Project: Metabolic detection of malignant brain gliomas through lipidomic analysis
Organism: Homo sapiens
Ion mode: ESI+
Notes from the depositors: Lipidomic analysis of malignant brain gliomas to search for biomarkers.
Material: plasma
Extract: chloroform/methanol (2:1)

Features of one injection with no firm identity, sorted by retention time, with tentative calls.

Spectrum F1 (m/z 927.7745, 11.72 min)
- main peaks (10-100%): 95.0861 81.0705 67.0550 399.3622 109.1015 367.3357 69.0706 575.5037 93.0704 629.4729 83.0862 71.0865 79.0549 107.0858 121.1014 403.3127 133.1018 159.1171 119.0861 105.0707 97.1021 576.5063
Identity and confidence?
Tentative composition C57H103N2O7+. This ion alone may not settle the call. Confidence 0.82.
Peak assignments: 403.3127 C28H39N2+ | 159.1171 C12H15+ | 133.1018 C10H13+ | 121.1014 C9H13+ | 119.0861 C9H11+ | 109.1015 C8H13+ | 107.0858 C8H11+ | 105.0707 C8H9+ | 97.1021 C7H13+ | 95.0861 C7H11+ | 93.0704 C7H9+ | 83.0862 C6H11+ | 81.0705 C6H9+ | 79.0549 C6H7+ | 71.0865 C5H11+ | 69.0706 C5H9+ | 67.0550 C5H7+

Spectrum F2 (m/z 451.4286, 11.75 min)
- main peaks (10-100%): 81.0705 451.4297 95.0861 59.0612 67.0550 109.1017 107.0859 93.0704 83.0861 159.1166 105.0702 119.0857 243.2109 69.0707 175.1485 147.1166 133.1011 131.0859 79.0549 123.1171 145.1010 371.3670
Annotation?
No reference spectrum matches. No confident formula. By mass alone: 133.1011 C10H13+, 131.0859 C10H11+, 123.1171 C9H15+, 119.0857 C9H11+, 109.1017 C8H13+, 107.0859 C8H11+, 105.0702 C8H9+, 95.0861 C7H11+, 93.0704 C7H9+, 83.0861 C6H11+, 81.0705 C6H9+, 79.0549 C6H7+, 69.0707 C5H9+, 67.0550 C5H7+, 59.0612 C2H7N2+.

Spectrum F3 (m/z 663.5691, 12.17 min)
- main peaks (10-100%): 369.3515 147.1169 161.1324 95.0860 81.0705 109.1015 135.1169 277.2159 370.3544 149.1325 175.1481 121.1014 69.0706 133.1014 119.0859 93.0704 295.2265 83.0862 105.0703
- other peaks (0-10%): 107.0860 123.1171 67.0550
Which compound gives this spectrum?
Ion C45H75O3+, likely [M+H]+ of C45H74O3; structure open. Likely class: Steroids and steroid derivatives. Confidence 0.95.
Peak assignments: 369.3515 C27H45+ | 295.2265 C18H31O3+ | 277.2159 C18H29O2+ | 175.1481 C13H19+ | 161.1324 C12H17+ | 149.1325 C11H17+ | 147.1169 C11H15+ | 135.1169 C10H15+ | 133.1014 C10H13+ | 123.1171 C9H15+ | 121.1014 C9H13+ | 119.0859 C9H11+ | 109.1015 C8H13+ | 107.0860 C8H11+ | 105.0703 C8H9+ | 95.0860 C7H11+ | 93.0704 C7H9+ | 83.0862 C6H11+ | 81.0705 C6H9+ | 69.0706 C5H9+ | 67.0550 C5H7+

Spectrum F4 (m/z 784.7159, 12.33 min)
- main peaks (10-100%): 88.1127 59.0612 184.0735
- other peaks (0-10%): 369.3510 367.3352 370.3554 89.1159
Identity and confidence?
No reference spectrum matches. No confident formula. By mass alone: 88.1127 C5H14N+, 59.0612 C2H7N2+.

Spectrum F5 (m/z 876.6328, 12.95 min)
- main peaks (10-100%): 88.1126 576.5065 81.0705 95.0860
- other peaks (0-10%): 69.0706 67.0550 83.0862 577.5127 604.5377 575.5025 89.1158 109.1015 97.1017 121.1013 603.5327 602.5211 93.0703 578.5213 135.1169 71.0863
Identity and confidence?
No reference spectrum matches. No confident formula. By mass alone: 109.1015 C8H13+, 95.0860 C7H11+, 88.1126 C5H14N+, 83.0862 C6H11+, 81.0705 C6H9+, 69.0706 C5H9+, 67.0550 C5H7+.

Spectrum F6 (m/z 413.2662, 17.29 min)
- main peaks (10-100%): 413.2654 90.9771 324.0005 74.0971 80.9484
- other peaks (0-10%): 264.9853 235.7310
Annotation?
Tentative composition C24H38NaO4+. A better scan would help confirm this.
